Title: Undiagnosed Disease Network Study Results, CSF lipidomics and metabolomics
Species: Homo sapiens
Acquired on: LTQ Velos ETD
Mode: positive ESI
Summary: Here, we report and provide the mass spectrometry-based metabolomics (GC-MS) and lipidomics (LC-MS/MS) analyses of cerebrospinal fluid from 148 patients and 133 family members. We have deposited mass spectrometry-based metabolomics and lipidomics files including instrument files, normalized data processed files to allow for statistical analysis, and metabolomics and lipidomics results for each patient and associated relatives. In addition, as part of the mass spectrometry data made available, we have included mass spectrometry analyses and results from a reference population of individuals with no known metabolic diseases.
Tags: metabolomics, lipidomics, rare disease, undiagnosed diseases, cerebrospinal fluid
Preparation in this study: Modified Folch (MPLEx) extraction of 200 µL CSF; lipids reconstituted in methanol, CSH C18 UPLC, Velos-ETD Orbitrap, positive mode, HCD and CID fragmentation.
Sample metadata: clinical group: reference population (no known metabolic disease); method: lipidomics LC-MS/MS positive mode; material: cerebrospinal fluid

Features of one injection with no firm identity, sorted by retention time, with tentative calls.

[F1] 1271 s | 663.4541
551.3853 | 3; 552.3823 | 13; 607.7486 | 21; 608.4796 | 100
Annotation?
Composition C42H64O4P+; not identified further. This scan alone may not settle the call.

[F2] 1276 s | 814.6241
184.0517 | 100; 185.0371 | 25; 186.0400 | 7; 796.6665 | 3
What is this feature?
A weak lead: PC 38:3, C46H86NO8P, [M+H]+. The selected precursor is its M+2 isotope peak. Estimated probability 0.53.

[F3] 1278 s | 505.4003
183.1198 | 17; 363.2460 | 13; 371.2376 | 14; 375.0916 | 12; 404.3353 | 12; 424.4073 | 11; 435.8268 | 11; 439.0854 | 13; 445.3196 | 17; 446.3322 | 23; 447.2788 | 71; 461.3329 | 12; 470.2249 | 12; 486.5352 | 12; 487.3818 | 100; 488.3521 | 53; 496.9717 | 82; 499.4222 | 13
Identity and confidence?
Tentative composition C30H53N2O4+. This scan alone may not settle the call.

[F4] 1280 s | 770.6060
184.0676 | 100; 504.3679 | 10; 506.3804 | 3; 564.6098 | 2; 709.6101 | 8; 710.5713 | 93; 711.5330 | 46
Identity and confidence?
Tentative composition C44H85NO7P+. Some main peaks are unassigned, so the spectrum may be mixed.

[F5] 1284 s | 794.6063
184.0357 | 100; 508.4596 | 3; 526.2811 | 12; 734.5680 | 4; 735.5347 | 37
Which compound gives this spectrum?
Tentative composition C46H85NO7P+. This scan alone may not settle the call.

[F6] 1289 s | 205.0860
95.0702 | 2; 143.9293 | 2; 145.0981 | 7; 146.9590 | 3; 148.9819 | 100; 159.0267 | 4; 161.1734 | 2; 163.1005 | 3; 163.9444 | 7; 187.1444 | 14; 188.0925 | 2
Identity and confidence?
Tentative composition C12H13O3+. This scan alone may not settle the call. Some main peaks are unassigned, so the spectrum may be mixed.

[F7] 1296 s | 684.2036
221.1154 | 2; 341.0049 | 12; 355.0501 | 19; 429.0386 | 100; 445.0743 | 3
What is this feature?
Likely siloxane background ion. This scan alone may not settle the call. Estimated probability 0.93.

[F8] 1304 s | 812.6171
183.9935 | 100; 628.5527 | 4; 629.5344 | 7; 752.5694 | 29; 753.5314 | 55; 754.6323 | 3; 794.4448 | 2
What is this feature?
Tentative composition C46H87NO8P+.

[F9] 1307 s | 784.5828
146.9823 | 100 (C2H5NaO4P+); 441.2395 | 6 (C21H39NaO6P+); 469.2704 | 2; 579.5369 | 58 (C37H71O4+); 601.5184 | 67; 725.5118 | 26 (C39H75NaO8P+); 784.5857 | 11 (C42H84NNaO8P+ precursor)
What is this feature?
Tentative composition C42H84NNaO8P+. Estimated probability 0.63.

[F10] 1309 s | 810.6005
146.9822 | 100 (C2H5NaO4P+); 184.0739 | 11; 467.2542 | 4 (C23H41NaO6P+); 605.5519 | 53 (C39H73O4+); 627.5339 | 82; 751.5270 | 28 (C41H77NaO8P+); 810.6009 | 12 (C44H86NNaO8P+ precursor)
What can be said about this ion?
Composition C44H86NNaO8P+; not identified further. This scan alone may not settle the call. Estimated probability 0.92.

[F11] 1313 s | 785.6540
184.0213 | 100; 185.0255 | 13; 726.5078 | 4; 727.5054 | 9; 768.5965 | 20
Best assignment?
Tentative composition C45H90N2O6P+. Some main peaks are unassigned, so the spectrum may be mixed.

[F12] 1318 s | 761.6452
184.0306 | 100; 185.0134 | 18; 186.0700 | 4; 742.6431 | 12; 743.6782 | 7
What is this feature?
A weak lead: PE-Cer 41:1;O2, C43H87N2O6P, [M+H]+. The selected precursor is its M+2 isotope peak. Estimated probability 0.52.

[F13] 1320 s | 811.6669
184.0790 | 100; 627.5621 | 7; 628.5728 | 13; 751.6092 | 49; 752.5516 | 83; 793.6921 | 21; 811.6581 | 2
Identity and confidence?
Composition C47H92N2O6P+; not identified further. This scan alone may not settle the call. Some main peaks are unassigned, so the spectrum may be mixed.

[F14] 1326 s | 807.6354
146.9823 | 11 (C2H5NaO4P+); 262.2539 | 2; 584.5782 | 3; 602.5892 | 2; 624.5710 | 100; 625.5745 | 6; 748.5635 | 38 (C42H80NNaO6P+); 749.5706 | 2; 807.6354 | 33 (C45H89N2NaO6P+ precursor)
Identity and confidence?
A weak lead: SM 40:2;O2, C45H89N2O6P, [M+Na]+. Estimated probability 0.51.

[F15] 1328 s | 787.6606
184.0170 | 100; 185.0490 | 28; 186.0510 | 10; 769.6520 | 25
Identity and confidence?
Tentative composition C45H90N2O6P+. The selected precursor is its M+2 isotope peak.

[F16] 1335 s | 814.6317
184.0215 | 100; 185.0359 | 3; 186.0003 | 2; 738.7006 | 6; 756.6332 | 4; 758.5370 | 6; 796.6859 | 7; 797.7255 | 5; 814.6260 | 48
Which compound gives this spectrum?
Tentative composition C46H89NO8P+. This scan alone may not settle the call.

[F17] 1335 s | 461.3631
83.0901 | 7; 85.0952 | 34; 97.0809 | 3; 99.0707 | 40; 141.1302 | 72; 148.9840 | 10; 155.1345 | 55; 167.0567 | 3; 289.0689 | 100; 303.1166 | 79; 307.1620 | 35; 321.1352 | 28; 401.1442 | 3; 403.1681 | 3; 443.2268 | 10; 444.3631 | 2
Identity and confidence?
Tentative composition C29H49O4+. This scan alone may not settle the call. Some main peaks are unassigned, so the spectrum may be mixed.

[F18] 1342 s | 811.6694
184.0284 | 100 (C8H9O3P+•); 751.7577 | 6; 752.5969 | 21 (C44H83NO6P+); 793.6548 | 22; 794.5198 | 3
What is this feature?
A weak lead: SM 42:3;O2, C47H91N2O6P, [M+H]+. Estimated probability 0.57.

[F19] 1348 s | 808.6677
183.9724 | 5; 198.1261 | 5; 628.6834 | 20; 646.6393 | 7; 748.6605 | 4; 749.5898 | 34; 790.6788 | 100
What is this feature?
Tentative composition C48H90NO8+. This scan alone may not settle the call. Some main peaks are unassigned, so the spectrum may be mixed.

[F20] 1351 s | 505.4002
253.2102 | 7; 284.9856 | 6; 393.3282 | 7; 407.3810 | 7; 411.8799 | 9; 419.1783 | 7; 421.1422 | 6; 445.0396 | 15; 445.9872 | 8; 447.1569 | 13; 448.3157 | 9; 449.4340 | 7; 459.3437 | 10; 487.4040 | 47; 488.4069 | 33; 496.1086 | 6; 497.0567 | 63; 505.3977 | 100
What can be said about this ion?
Tentative composition C30H53N2O4+. This scan alone may not settle the call.

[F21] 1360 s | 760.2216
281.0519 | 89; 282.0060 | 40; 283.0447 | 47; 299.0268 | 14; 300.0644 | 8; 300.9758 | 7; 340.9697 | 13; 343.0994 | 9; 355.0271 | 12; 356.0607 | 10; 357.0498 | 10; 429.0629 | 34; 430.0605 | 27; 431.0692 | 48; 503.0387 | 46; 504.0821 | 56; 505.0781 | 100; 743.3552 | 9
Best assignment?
Likely siloxane background ion. This scan alone may not settle the call. Estimated probability 0.93.

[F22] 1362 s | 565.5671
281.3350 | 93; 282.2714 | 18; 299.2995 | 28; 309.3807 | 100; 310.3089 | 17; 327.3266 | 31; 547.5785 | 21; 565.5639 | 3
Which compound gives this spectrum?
Composition C36H73N2O2+; not identified further. This scan alone may not settle the call. Some main peaks are unassigned, so the spectrum may be mixed.

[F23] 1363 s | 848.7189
167.8881 | 4; 253.2769 | 5; 283.2636 | 100 (C18H35O2+); 311.2956 | 93 (C20H39O2+); 356.1196 | 4; 371.1254 | 4; 419.2265 | 4 (C20H35O9+); 447.1910 | 4; 468.3327 | 5; 475.2694 | 5; 475.4615 | 4; 578.0211 | 5; 641.0669 | 4; 667.4035 | 5; 712.7501 | 4; 820.6057 | 5; 831.7416 | 5; 832.1968 | 6
Annotation?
Likely CCCCCCCCCCCCCCCCCC(=O)OCCOCCOCCOCCOCCOCCOCCOC(=O)CCCCCCCCCCCCCCC or a close isomer (C48H94O10, [M+NH4]+). This scan alone may not settle the call. Estimated probability 0.70.
Candidates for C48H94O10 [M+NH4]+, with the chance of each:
CCCCCCCCCCCCCCCCCC(=O)OCCOCCOCCOCCOCCOCCOCCOC(=O)CCCCCCCCCCCCCCC: 70%
something else: 30%

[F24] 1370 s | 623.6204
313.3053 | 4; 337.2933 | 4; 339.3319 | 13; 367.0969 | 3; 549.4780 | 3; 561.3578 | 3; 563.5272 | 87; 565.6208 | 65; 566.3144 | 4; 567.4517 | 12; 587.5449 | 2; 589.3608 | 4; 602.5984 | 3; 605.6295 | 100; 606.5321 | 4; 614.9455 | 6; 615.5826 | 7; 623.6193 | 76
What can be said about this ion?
Likely inorganic or metal-containing ion. This scan alone may not settle the call. Estimated probability 0.78.

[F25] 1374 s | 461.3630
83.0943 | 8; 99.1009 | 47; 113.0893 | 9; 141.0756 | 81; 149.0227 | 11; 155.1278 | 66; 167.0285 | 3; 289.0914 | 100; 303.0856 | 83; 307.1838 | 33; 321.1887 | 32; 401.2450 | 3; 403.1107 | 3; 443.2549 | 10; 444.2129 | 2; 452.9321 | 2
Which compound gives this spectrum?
Composition C29H49O4+; not identified further. This scan alone may not settle the call. Some main peaks are unassigned, so the spectrum may be mixed.
